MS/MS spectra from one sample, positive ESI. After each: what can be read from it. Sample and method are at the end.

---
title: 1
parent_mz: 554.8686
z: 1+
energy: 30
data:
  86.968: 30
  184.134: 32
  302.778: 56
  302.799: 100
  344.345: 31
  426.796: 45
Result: Likely inorganic or metal-containing ion. (p = 0.65). Eluted at 326 s.

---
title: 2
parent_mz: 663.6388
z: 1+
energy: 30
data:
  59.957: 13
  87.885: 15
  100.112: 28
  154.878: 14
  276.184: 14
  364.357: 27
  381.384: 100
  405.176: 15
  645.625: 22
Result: Ion formula probably C42H83N2O3+. Likely class: Fatty Acyls. (p = 0.79). Eluted at 326 s.
Assigned peaks: 100.112 C6H14N+; 381.384 C24H49N2O+

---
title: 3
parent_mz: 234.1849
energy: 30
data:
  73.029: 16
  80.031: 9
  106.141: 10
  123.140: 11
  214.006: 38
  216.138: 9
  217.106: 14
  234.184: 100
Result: Ion formula probably C15H24NO+. The spectrum may be mixed. Eluted at 327 s.

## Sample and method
Acquired on: Thermo Q Exactive HF-X Orbitrap
Study design: Hep3B liver cells expressing wild type or I148M mutant PNPLA3 were grown with or without oleic acid to study effects on the cellular lipidome. The design crosses genotype with oleic acid supplementation, with three biological replicates and technical injections each.
Preparation in this study: Cells treated 24 h, MTBE/methanol lipid extraction with SPLASH LIPIDOMIX internal standard; reversed phase C30 LC, Q Exactive HF-X, polarity switching, MS 200-1400 m/z.
Run type: pooled QC
Method: data-dependent MS2, positive mode
Sample metadata: material: Hep3B Cells; chromatography: Reversed phase; Thermo Accucore C30 (150 x 2.1mm,2.6um)
Data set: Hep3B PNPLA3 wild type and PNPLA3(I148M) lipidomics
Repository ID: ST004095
